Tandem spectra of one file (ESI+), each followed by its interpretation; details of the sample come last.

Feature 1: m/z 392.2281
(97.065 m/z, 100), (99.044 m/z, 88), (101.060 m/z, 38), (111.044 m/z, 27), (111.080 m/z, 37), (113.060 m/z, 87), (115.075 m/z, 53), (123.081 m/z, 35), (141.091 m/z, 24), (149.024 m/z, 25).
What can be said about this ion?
Tentative composition C18H34NO8+. Eluted at 96 s.
Fragment ions: m/z 149.024 C8H5O3+; m/z 141.091 C8H13O2+; m/z 123.081 C8H11O+; m/z 115.075 C6H11O2+; m/z 113.060 C6H9O2+; m/z 111.080 C7H11O+; m/z 111.044 C6H7O2+; m/z 101.060 C5H9O2+; m/z 99.044 C5H7O2+; m/z 97.065 C6H9O+

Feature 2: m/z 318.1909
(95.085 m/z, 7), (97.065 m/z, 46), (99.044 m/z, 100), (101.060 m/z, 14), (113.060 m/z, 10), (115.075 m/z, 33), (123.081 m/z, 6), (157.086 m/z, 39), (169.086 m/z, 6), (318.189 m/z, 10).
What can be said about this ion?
Ion C15H28NO6+, likely [M+NH4]+ of C15H24O6; structure open. Eluted at 107 s.
Candidates for C15H24O6 [M+NH4]+, with the chance of each: 11% CC=COC1C(C2COC(C)(C)O2)OC2OC(C)(C)OC21; 89% something else
Fragment ions: m/z 318.189 precursor; m/z 169.086 C9H13O3+; m/z 157.086 C8H13O3+; m/z 123.081 C8H11O+; m/z 115.075 C6H11O2+; m/z 113.060 C6H9O2+; m/z 101.060 C5H9O2+; m/z 99.044 C5H7O2+; m/z 97.065 C6H9O+; m/z 95.085 C7H11+

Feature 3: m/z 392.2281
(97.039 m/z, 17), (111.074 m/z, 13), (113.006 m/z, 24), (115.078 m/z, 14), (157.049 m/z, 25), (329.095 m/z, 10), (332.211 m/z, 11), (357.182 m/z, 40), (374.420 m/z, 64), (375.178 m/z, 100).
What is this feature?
Tentative composition C19H30N5O4+. A better scan would help confirm this. Eluted at 97 s.

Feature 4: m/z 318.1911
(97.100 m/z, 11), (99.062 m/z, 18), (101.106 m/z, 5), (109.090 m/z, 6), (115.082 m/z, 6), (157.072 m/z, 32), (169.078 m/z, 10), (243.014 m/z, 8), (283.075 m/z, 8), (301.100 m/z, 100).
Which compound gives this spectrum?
The ion is C15H28NO6+. A better scan would help confirm this. Some main peaks are unassigned, so the spectrum may be mixed. Eluted at 172 s.

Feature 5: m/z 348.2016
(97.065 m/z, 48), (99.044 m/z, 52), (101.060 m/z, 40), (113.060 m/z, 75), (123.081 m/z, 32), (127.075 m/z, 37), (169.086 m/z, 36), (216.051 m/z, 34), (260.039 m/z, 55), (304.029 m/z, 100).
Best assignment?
Tentative composition C16H30NO7+. A better scan would help confirm this. Eluted at 133 s.
Fragment ions: m/z 169.086 C9H13O3+; m/z 127.075 C7H11O2+; m/z 123.081 C8H11O+; m/z 113.060 C6H9O2+; m/z 101.060 C5H9O2+; m/z 99.044 C5H7O2+; m/z 97.065 C6H9O+

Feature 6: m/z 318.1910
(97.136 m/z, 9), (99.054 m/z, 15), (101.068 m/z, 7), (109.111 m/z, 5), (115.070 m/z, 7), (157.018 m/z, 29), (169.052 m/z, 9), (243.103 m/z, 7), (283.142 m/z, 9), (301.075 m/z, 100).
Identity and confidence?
The ion is C15H28NO6+. A better scan would help confirm this. Some main peaks are unassigned, so the spectrum may be mixed. Eluted at 130 s.

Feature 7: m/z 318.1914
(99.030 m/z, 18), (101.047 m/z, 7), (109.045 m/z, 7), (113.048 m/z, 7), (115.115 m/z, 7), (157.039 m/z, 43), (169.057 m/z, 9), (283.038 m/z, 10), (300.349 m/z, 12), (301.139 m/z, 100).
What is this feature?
The ion is C15H28NO6+. A better scan would help confirm this. Some main peaks are unassigned, so the spectrum may be mixed. Eluted at 96 s.

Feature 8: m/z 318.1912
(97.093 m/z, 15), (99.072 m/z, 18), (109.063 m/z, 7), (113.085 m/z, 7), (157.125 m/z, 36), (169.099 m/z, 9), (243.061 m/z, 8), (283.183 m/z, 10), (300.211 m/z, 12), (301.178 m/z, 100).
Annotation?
The ion is C15H28NO6+. A better scan would help confirm this. Some main peaks are unassigned, so the spectrum may be mixed. Eluted at 117 s.

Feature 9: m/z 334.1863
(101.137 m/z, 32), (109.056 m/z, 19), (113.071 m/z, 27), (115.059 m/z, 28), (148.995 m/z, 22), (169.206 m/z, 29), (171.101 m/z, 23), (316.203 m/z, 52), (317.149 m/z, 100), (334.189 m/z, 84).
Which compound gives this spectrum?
Fragments with one fitting formula: 113.071 C5H9N2O+. Eluted at 115 s.

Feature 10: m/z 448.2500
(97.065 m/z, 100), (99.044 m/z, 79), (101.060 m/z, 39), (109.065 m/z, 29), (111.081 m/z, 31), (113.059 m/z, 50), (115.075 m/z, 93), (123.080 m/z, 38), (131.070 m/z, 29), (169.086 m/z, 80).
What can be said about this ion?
Formula candidates: C25H38NO4S+, score 0.16. Fragments with one fitting formula: 131.070 C6H11O3+, 123.080 C8H11O+, 115.075 C6H11O2+, 111.081 C7H11O+, 109.065 C7H9O+, 101.060 C5H9O2+, 97.065 C6H9O+. Eluted at 99 s.

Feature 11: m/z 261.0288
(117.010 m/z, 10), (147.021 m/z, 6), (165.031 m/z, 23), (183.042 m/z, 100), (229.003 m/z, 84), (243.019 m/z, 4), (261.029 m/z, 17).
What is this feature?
Reads as metal adduct ion. Eluted at 151 s.

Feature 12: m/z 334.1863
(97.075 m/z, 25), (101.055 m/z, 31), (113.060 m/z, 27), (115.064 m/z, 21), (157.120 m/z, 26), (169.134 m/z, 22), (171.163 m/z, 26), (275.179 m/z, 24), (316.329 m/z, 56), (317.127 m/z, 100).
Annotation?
Tentative composition C15H28NO7+. A better scan would help confirm this. Eluted at 169 s.

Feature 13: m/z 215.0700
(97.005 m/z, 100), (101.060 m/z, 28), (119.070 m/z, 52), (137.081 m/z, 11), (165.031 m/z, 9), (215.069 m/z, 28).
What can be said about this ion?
Tentative composition C13H11O3+. Possibly formed in the source. Some main peaks are unassigned, so the spectrum may be mixed. Eluted at 143 s.

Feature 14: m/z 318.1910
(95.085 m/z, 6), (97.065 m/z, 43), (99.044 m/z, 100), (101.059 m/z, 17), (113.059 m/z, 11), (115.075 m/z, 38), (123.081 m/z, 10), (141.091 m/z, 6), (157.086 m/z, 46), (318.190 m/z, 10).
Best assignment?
Ion C15H28NO6+, likely [M+NH4]+ of C15H24O6; structure open. Eluted at 129 s.
Candidates for C15H24O6 [M+NH4]+, with the chance of each: 11% CC=COC1C(C2COC(C)(C)O2)OC2OC(C)(C)OC21; 89% something else
Fragment ions: m/z 318.190 precursor; m/z 157.086 C8H13O3+; m/z 141.091 C8H13O2+; m/z 123.081 C8H11O+; m/z 115.075 C6H11O2+; m/z 113.059 C6H9O2+; m/z 101.059 C5H9O2+; m/z 99.044 C5H7O2+; m/z 97.065 C6H9O+; m/z 95.085 C7H11+

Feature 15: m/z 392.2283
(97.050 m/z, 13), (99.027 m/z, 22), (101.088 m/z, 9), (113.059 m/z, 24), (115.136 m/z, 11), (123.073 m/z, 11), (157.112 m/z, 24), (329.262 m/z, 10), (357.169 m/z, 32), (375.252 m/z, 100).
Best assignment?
Tentative composition C19H30N5O4+. A better scan would help confirm this. Eluted at 111 s.

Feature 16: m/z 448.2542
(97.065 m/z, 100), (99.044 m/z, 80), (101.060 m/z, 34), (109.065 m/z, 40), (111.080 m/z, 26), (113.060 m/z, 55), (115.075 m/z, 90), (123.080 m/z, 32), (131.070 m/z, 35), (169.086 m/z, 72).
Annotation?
Tentative composition C21H38NO9+. Eluted at 132 s.
Fragment ions: m/z 169.086 C9H13O3+; m/z 131.070 C6H11O3+; m/z 123.080 C8H11O+; m/z 115.075 C6H11O2+; m/z 113.060 C6H9O2+; m/z 111.080 C7H11O+; m/z 109.065 C7H9O+; m/z 101.060 C5H9O2+; m/z 99.044 C5H7O2+; m/z 97.065 C6H9O+

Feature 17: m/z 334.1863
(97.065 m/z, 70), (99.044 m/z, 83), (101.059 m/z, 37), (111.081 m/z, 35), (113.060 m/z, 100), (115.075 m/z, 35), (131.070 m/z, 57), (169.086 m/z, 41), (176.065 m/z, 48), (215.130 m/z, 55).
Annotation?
Formula candidates: C15H28NO7+, score 0.63. If C15H28NO7+: peaks explained: 169.086 C9H13O3+, 131.070 C6H11O3+, 115.075 C6H11O2+, 113.060 C6H9O2+, 111.081 C7H11O+, 101.059 C5H9O2+, 99.044 C5H7O2+, 97.065 C6H9O+. Eluted at 168 s.

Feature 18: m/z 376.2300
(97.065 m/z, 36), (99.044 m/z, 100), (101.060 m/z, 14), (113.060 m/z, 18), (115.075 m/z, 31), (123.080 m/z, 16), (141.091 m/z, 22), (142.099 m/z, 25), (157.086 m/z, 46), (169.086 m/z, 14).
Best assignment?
Formula candidates: C16H35NNaO7+, score 0.82. If right, neutral C16H35NO7, [M+Na]+. If C16H35NNaO7+: fragment formulas: 169.086 C9H13O3+, 157.086 C8H13O3+, 141.091 C8H13O2+, 123.080 C8H11O+, 115.075 C6H11O2+, 113.060 C6H9O2+, 101.060 C5H9O2+, 99.044 C5H7O2+, 97.065 C6H9O+. Eluted at 99 s.

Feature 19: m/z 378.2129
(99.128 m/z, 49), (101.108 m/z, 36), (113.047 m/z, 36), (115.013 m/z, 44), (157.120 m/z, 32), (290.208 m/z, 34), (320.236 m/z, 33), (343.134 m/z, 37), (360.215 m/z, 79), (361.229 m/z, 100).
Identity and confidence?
Fragments with one fitting formula: 101.108 C5H13N2+. Eluted at 156 s.

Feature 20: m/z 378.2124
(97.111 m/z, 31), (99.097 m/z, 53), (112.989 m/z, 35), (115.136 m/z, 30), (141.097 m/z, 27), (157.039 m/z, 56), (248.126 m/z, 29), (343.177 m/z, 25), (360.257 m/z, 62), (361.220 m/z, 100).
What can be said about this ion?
Mass differences fit H2O + NH3 to 343.177. Eluted at 128 s.

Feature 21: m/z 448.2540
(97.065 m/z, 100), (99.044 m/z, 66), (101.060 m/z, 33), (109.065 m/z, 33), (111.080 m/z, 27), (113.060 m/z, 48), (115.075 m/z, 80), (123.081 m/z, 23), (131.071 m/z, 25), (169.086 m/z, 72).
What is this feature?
Tentative composition C21H38NO9+. Eluted at 118 s.
Fragment ions: m/z 169.086 C9H13O3+; m/z 131.071 C6H11O3+; m/z 123.081 C8H11O+; m/z 115.075 C6H11O2+; m/z 113.060 C6H9O2+; m/z 111.080 C7H11O+; m/z 109.065 C7H9O+; m/z 101.060 C5H9O2+; m/z 99.044 C5H7O2+; m/z 97.065 C6H9O+

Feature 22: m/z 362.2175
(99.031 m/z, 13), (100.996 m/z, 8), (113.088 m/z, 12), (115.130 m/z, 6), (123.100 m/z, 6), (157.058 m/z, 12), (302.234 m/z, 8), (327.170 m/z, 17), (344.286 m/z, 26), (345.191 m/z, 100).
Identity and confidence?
Ion C17H32NO7+, likely [M+NH4]+ of C17H28O7; structure open. A better scan would help confirm this. Eluted at 173 s.
Fragment ions: m/z 345.191 C17H29O7+ (loss of NH3)

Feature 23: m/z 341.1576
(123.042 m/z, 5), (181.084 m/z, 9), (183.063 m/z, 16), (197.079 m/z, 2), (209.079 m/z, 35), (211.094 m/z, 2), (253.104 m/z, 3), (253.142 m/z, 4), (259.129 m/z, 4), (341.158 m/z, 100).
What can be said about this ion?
Ion C15H26NaO7+, likely [M+Na]+ of C15H26O7; structure open. Eluted at 165 s.
Fragment ions: m/z 341.158 precursor; m/z 253.142 C12H22NaO4+ (loss of C3H4O3); m/z 253.104 C11H18NaO5+ (loss of C4H8O2); m/z 211.094 C9H16NaO4+; m/z 209.079 C9H14NaO4+; m/z 197.079 C8H14NaO4+; m/z 183.063 C7H12NaO4+; m/z 181.084 C8H14NaO3+; m/z 123.042 C5H8NaO2+

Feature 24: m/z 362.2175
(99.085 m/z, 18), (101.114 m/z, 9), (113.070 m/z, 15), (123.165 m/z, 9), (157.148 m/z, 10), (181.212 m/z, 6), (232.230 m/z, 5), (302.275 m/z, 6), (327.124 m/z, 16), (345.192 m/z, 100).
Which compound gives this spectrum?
Ion C17H32NO7+, likely [M+NH4]+ of C17H28O7; structure open. A better scan would help confirm this. Eluted at 116 s.
Fragment ions: m/z 345.192 C17H29O7+ (loss of NH3)

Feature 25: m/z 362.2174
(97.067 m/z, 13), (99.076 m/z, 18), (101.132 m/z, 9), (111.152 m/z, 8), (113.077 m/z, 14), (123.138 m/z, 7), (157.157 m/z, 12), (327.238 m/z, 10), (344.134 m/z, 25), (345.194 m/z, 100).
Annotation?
The ion is C17H32NO7+. A better scan would help confirm this. Eluted at 129 s.

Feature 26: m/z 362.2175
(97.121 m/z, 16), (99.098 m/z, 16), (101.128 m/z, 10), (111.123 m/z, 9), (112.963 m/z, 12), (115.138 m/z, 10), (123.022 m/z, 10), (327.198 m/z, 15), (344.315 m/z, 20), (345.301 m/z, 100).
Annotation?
The ion is C17H32NO7+. A better scan would help confirm this. Some main peaks are unassigned, so the spectrum may be mixed. Eluted at 108 s.

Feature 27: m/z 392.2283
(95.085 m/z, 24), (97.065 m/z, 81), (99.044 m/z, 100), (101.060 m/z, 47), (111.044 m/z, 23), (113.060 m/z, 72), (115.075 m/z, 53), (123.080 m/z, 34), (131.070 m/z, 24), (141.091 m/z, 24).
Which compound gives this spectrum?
Tentative composition C18H34NO8+. Eluted at 111 s.
Fragment ions: m/z 141.091 C8H13O2+; m/z 131.070 C6H11O3+; m/z 123.080 C8H11O+; m/z 115.075 C6H11O2+; m/z 113.060 C6H9O2+; m/z 111.044 C6H7O2+; m/z 101.060 C5H9O2+; m/z 99.044 C5H7O2+; m/z 97.065 C6H9O+; m/z 95.085 C7H11+

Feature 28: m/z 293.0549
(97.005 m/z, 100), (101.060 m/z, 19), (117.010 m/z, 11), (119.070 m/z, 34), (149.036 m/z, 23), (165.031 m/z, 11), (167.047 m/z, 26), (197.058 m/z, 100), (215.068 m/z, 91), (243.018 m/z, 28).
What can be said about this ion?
Reads as inorganic or metal-containing ion. A better scan would help confirm this. Eluted at 140 s.

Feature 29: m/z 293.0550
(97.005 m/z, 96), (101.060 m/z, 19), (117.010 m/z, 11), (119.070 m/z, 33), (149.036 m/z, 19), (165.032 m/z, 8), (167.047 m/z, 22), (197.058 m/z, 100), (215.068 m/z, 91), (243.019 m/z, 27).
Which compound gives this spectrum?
Reads as inorganic or metal-containing ion. A better scan would help confirm this. Eluted at 150 s.

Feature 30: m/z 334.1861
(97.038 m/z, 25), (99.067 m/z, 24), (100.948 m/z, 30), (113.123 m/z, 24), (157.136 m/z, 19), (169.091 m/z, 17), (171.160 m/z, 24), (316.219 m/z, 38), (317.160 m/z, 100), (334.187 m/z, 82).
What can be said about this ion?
The ion is C15H28NO7+. A better scan would help confirm this. Eluted at 128 s.

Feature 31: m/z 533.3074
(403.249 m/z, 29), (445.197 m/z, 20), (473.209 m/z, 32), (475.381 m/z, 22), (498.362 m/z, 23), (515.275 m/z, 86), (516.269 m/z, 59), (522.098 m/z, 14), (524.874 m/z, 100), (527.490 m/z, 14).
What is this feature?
Tentative composition C28H46NaO8+. A better scan would help confirm this. Some main peaks are unassigned, so the spectrum may be mixed. Eluted at 98 s.

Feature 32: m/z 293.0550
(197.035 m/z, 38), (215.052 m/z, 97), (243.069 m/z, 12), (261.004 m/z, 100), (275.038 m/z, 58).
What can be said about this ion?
Reads as inorganic or metal-containing ion. A better scan would help confirm this. Eluted at 151 s.

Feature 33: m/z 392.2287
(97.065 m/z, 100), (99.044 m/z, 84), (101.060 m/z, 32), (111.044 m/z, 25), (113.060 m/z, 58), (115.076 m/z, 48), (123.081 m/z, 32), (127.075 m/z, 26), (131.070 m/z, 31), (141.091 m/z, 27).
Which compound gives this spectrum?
Tentative composition C18H34NO8+. Eluted at 119 s.
Fragment ions: m/z 141.091 C8H13O2+; m/z 131.070 C6H11O3+; m/z 127.075 C7H11O2+; m/z 123.081 C8H11O+; m/z 115.076 C6H11O2+; m/z 113.060 C6H9O2+; m/z 111.044 C6H7O2+; m/z 101.060 C5H9O2+; m/z 99.044 C5H7O2+; m/z 97.065 C6H9O+

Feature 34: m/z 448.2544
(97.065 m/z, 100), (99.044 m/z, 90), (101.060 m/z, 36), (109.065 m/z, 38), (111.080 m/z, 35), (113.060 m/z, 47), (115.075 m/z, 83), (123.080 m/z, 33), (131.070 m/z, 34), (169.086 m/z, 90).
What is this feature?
Tentative composition C21H38NO9+. Eluted at 109 s.
Fragment ions: m/z 169.086 C9H13O3+; m/z 131.070 C6H11O3+; m/z 123.080 C8H11O+; m/z 115.075 C6H11O2+; m/z 113.060 C6H9O2+; m/z 111.080 C7H11O+; m/z 109.065 C7H9O+; m/z 101.060 C5H9O2+; m/z 99.044 C5H7O2+; m/z 97.065 C6H9O+

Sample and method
Source: Homo sapiens
Instrument: LTQ Velos ETD
Study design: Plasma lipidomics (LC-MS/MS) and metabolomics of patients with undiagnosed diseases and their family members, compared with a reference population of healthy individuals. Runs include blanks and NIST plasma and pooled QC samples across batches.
Material: blood plasma
Method: LC-MS/MS lipidomics, positive mode
Title: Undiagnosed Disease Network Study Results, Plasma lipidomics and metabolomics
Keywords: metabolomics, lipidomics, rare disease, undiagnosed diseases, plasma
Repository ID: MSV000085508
